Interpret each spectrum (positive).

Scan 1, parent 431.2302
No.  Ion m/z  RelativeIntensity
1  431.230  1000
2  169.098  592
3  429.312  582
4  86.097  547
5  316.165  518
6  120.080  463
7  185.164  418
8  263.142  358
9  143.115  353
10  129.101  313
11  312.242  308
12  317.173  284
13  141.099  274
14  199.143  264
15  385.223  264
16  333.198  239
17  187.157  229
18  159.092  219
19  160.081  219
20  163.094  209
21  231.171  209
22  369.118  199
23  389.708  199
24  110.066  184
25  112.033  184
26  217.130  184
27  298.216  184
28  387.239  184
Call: Best ion formula, uncertain: C22H31N4O5+. A better scan would help confirm this. (p = 0.80). tR 179 s.
Peaks: 86.097 C5H12N+ | 120.080 C8H10N+ | 129.101 C6H13N2O+ | 159.092 C10H11N2+ | 185.164 C10H21N2O+ | 199.143 C10H19N2O2+ | 231.171 C11H23N2O3+ | 263.142 C19H19O+ | 298.216 C20H28NO+ | 312.242 C20H30N3+ | 316.165 C17H22N3O3+ | 385.223 C21H29N4O3+ loss of CH2O2 | 387.239 C21H31N4O3+ loss of CO2 | 431.230 precursor

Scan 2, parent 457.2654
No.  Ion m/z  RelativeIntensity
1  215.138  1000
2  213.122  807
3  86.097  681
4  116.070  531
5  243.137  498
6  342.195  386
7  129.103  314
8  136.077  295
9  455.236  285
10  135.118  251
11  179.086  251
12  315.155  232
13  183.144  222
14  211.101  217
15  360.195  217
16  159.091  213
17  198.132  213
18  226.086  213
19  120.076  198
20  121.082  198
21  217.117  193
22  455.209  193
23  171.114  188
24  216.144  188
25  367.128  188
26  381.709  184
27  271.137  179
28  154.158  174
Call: Best ion formula, uncertain: C21H37N4O7+. A better scan would help confirm this. (p = 0.65). tR 173 s.
Peaks: 86.097 C5H12N+ | 116.070 C5H10NO2+ | 120.076 C3H10N3O2+ | 129.103 C6H13N2O+ | 135.118 C10H15+ | 154.158 C10H20N+ | 159.091 C10H11N2+ | 179.086 C14H11+ | 213.122 C10H17N2O3+ | 215.138 C10H19N2O3+ | 217.117 C9H17N2O4+ | 226.086 C14H12NO2+ | 243.137 C16H19O2+ | 315.155 C14H23N2O6+

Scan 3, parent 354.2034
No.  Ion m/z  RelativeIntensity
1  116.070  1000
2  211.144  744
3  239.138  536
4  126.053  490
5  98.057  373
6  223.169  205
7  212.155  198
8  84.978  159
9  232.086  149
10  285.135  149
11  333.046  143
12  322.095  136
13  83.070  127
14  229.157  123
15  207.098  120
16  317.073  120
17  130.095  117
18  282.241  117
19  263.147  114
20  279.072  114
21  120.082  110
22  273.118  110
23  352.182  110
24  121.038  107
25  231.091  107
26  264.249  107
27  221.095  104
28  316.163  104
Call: Best ion formula, uncertain: C17H28N3O5+. (p = 0.57). tR 176 s.
Peaks: 116.070 C5H10NO2+ | 121.038 C6H5N2O+ | 207.098 C7H15N2O5+ | 211.144 C11H19N2O2+ | 221.095 C16H13O+ | 223.169 C14H23O2+ | 239.138 C12H19N2O3+

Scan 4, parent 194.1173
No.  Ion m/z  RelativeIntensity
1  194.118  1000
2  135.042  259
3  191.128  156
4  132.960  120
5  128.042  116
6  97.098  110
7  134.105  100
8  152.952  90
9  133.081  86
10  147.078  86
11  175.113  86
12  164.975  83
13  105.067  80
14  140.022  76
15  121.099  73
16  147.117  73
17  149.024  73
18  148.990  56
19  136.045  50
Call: Best ion formula, uncertain: C11H16NO2+. tR 176 s.

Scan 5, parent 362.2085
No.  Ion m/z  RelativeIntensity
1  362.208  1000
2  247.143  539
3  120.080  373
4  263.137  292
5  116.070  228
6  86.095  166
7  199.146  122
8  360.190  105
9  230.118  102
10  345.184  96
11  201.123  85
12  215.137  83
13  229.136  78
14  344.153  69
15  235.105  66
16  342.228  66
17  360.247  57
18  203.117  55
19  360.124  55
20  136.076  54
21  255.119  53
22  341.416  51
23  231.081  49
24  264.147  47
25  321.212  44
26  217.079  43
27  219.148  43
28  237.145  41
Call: Ion C19H28N3O4+, likely [M+H]+ of C19H27N3O4; structure open. (p = 0.83). tR 171 s.
Peaks: 86.095 C5H12N+ | 116.070 C5H10NO2+ | 120.080 C8H10N+ | 136.076 C8H10NO+ | 201.123 C9H17N2O3+ | 203.117 C12H15N2O+ | 215.137 C10H19N2O3+ | 219.148 C13H19N2O+ | 230.118 C14H16NO2+ | 247.143 C14H19N2O2+ | 263.137 C14H19N2O3+ loss of C5H9NO | 264.147 C17H18N3+ loss of C2H10O4 | 362.208 precursor
Chance of each structure for C19H27N3O4 [M+H]+: 0.21 Val-Phe-Pro, CC(C)C(N)C(=O)NC(Cc1ccccc1)C(=O)N1CCCC1C(=O)O | 0.14 Phe-Val-Pro, CC(C)C(NC(=O)C(N)Cc1ccccc1)C(=O)N1CCCC1C(=O)O | 0.08 CCCC(N)C(=O)NC(Cc1ccccc1)C(=O)N1CCCC1C(=O)O (in silico) | 0.57 none of these

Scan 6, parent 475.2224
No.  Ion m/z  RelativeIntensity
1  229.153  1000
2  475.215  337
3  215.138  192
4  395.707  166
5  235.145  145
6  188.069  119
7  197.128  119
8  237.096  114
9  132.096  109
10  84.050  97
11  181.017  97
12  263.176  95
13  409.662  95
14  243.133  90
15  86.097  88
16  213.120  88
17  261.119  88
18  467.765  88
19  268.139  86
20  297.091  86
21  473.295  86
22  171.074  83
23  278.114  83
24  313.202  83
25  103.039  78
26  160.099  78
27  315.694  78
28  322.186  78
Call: Ion C20H35N4O7S+, likely [M+H]+ of C20H34N4O7S; structure open. A better scan would help confirm this. (p = 0.86). tR 177 s.
Peaks: 86.097 C5H12N+ | 103.039 C4H7O3+ | 197.128 C10H17N2O2+ | 213.120 C5H17N4O5+ | 215.138 C10H19N2O3+ | 229.153 C11H21N2O3+ | 235.145 C13H19N2O2+ | 243.133 C11H19N2O4+ | 261.119 C9H17N4O5+ | 263.176 C15H23N2O2+ | 268.139 C10H22NO7+ | 278.114 C13H16N3O4+ | 297.091 C13H17N2O4S+ | 322.186 C14H28NO7+

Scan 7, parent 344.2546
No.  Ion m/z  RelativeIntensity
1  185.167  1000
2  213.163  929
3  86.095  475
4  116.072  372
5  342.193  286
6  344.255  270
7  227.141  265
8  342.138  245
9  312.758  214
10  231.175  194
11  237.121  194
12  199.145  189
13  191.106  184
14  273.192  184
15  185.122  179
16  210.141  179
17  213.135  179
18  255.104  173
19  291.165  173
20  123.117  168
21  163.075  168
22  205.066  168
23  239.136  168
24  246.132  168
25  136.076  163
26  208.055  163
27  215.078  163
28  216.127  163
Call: Best ion formula, uncertain: C17H34N3O4+. A better scan would help confirm this. Some main peaks are unassigned, so the spectrum may be mixed. tR 180 s.

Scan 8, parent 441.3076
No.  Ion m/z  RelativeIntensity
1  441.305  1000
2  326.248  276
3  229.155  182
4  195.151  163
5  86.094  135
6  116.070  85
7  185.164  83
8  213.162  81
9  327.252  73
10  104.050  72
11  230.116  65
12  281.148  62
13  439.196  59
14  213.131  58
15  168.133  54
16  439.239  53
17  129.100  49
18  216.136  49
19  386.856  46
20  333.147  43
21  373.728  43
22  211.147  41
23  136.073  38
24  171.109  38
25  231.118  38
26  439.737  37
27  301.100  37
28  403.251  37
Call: Best ion formula, uncertain: C22H41N4O5+. (p = 0.59). tR 173 s.
Peaks: 104.050 C7H6N+ | 116.070 C5H10NO2+ | 185.164 C10H21N2O+ | 211.147 C16H19+ | 213.162 C16H21+ | 229.155 C11H21N2O3+ | 230.116 C14H16NO2+ | 281.148 C14H21N2O4+ | 441.305 precursor

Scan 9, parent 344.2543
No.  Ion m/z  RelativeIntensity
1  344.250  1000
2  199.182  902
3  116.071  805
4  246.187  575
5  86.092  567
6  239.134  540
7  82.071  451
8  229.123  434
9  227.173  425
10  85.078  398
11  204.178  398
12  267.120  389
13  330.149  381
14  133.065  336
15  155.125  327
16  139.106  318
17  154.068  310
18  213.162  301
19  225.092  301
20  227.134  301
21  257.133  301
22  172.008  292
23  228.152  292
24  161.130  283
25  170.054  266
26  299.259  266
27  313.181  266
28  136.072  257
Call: Ion formula C17H34N3O4+; adduct and structure open. A better scan would help confirm this. Some main peaks are unassigned, so the spectrum may be mixed. tR 179 s.

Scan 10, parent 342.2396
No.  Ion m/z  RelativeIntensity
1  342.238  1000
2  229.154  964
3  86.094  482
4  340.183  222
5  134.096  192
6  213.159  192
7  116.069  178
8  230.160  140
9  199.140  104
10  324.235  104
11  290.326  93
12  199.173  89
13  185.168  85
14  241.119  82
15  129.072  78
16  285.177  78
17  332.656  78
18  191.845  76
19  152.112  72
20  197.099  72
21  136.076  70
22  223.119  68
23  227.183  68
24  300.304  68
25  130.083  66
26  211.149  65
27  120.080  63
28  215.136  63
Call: Ion C17H32N3O4+, likely [M+H]+ of C17H31N3O4; structure open. Class: Carboxylic acids and derivatives. (p = 0.83). tR 171 s.
Peaks: 120.080 C8H10N+ | 134.096 C9H12N+ | 136.076 C8H10NO+ | 211.149 C16H19+ | 213.159 C11H21N2O2+ | 229.154 C11H21N2O3+ | 241.119 C11H17N2O4+ | 342.238 precursor
Chance of each structure for C17H31N3O4 [M+H]+: 0.14 Ile-Ile-Pro, CCC(C)C(N)C(=O)NC(C(=O)N1CCCC1C(=O)O)C(C)CC | 0.08 diprotin A, CCC(C)C(N)C(=O)N1CCCC1C(=O)NC(C(=O)O)C(C)CC | 0.07 Ile-Leu-Pro, CCC(C)C(N)C(=O)NC(CC(C)C)C(=O)N1CCCC1C(=O)O | 0.06 Leu-Ile-Pro, CCC(C)C(NC(=O)C(N)CC(C)C)C(=O)N1CCCC1C(=O)O | 0.06 Leu-Leu-Pro, CC(C)CC(N)C(=O)NC(CC(C)C)C(=O)N1CCCC1C(=O)O | 0.59 none of these

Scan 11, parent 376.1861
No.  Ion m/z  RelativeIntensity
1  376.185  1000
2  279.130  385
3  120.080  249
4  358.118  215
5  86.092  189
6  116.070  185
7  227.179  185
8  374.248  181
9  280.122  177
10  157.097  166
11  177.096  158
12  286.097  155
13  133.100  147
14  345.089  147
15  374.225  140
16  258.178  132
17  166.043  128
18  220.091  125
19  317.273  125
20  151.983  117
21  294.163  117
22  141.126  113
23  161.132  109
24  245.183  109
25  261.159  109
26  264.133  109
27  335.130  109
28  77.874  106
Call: Best ion formula, uncertain: C17H27N3NaO5+. Another ion of the same compound would help confirm this. tR 179 s.

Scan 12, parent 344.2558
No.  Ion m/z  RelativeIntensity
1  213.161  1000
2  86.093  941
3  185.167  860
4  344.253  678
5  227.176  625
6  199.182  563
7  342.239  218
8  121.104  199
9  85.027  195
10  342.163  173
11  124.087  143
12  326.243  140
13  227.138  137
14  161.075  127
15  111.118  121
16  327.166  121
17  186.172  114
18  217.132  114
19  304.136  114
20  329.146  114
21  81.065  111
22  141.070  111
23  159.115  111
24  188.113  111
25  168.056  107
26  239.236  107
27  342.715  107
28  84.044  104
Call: Best ion formula, uncertain: C17H34N3O4+. A better scan would help confirm this. tR 177 s.

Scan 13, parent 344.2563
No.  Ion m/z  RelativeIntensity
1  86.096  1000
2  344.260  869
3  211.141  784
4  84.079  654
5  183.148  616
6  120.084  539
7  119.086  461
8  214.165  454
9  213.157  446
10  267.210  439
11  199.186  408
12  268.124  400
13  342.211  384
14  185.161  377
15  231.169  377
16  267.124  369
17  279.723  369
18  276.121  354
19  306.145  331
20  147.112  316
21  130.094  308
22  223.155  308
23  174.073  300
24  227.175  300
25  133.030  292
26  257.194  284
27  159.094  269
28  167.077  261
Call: Best ion formula, uncertain: C17H34N3O4+. A better scan would help confirm this. tR 178 s.

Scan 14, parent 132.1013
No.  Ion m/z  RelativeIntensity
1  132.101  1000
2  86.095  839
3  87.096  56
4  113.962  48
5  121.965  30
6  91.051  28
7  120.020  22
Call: Best ion formula, uncertain: C6H14NO2+. A better scan would help confirm this. tR 174 s.

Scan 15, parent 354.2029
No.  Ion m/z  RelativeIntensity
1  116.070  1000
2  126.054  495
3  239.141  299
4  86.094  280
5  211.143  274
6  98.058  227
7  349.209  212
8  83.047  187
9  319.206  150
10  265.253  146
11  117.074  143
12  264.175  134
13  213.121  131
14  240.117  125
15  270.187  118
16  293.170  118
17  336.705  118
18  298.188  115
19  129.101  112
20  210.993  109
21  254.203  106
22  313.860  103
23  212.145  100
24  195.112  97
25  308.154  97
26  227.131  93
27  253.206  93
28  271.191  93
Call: Best ion formula, uncertain: C17H28N3O5+. (p = 0.72). tR 179 s.
Peaks: 116.070 C5H10NO2+ | 126.054 C6H8NO2+ | 195.112 C10H15N2O2+ | 211.143 C11H19N2O2+ | 271.191 C15H27O4+ loss of C2HN3O
Chance of each structure for C17H27N3O5 [M+H]+: 0.04 CC=C(NC(C)=O)C(=O)NC(C(=O)N1CCCC1C(=O)O)C(C)CC (in silico) | 0.04 CC=C(NC(C)=O)C(=O)NC(CC(C)C)C(=O)N1CCCC1C(=O)O (in silico) | 0.03 CC(C)CC1NC(=O)C2CCCN2C(=O)C(CCC(=O)O)N(C)C1=O (in silico) | 0.89 none of these

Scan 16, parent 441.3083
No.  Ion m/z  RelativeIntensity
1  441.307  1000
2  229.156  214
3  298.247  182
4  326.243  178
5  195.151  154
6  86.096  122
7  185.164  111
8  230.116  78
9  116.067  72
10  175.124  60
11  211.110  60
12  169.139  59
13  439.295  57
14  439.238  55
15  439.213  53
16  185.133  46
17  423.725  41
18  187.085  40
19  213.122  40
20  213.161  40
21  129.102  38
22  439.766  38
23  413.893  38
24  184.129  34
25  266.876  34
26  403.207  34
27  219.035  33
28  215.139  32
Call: Best ion formula, uncertain: C22H41N4O5+. (p = 0.58). tR 175 s.
Peaks: 86.096 C5H12N+ | 129.102 C6H13N2O+ | 185.133 C14H17+ | 185.164 C10H21N2O+ | 187.085 C11H11N2O+ | 211.110 C15H15O+ | 213.122 C10H17N2O3+ | 213.161 C11H21N2O2+ | 215.139 C10H19N2O3+ | 298.247 C16H32N3O2+ | 326.243 C17H32N3O3+ | 441.307 precursor

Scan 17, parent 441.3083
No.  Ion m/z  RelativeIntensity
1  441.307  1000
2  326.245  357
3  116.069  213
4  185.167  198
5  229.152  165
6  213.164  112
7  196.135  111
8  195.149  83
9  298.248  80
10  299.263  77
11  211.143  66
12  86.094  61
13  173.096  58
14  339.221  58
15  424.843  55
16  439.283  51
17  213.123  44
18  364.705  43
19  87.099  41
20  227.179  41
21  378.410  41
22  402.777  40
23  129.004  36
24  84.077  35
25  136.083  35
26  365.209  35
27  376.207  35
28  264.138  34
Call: Best ion formula, uncertain: C22H41N4O5+. A better scan would help confirm this. (p = 0.79). tR 174 s.
Peaks: 173.096 C12H13O+ | 195.149 C11H19N2O+ | 211.143 C11H19N2O2+ | 213.123 C10H17N2O3+ | 213.164 C16H21+ | 227.179 C17H23+ | 298.248 C16H32N3O2+ | 326.245 C17H32N3O3+ | 441.307 precursor

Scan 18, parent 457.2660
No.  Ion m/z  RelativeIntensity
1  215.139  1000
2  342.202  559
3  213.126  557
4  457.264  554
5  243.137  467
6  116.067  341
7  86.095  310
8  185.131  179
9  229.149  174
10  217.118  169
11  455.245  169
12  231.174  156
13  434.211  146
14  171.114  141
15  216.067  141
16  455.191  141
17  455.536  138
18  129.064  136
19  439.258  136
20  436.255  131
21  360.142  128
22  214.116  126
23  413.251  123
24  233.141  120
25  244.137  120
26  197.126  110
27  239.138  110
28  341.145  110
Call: Best ion formula, uncertain: C21H37N4O7+. (p = 0.61). tR 171 s.
Peaks: 185.131 C14H17+ | 213.126 C15H17O+ | 215.139 C10H19N2O3+ | 216.067 C12H10NO3+ | 217.118 C9H17N2O4+ | 231.174 C16H23O+ | 239.138 C12H19N2O3+ | 243.137 C16H19O2+ | 341.145 C14H21N4O6+ | 342.202 C16H28N3O5+ | 457.264 precursor

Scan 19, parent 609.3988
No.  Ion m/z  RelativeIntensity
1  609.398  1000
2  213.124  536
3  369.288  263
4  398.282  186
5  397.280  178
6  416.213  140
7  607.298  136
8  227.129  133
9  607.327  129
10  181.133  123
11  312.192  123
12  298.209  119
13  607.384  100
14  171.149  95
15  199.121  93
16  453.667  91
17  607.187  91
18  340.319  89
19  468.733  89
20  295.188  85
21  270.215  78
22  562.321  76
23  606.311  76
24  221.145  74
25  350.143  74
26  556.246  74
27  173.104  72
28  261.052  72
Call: Ion C30H53N6O7+, likely [M+H]+ of C30H52N6O7; structure open. A better scan would help confirm this. (p = 0.73). tR 170 s.
Peaks: 171.149 C9H19N2O+ | 181.133 C10H17N2O+ | 199.121 C13H15N2+ | 213.124 C10H17N2O3+ | 227.129 C13H15N4+ | 298.209 C10H28N5O5+ | 312.192 C15H26N3O4+ | 340.319 C21H42NO2+ | 350.143 C15H20N5O5+ | 397.280 C20H37N4O4+ | 416.213 C17H30N5O7+ | 609.398 precursor

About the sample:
Organism or sample type: Mus musculus
Acquired on: maXis
Preparation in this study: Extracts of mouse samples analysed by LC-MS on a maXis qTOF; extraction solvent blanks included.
Sample: model: MUP-uPA; genotype: Iga knockout
Study: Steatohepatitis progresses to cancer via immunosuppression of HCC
Tags: HCC, NAFLD, NASH
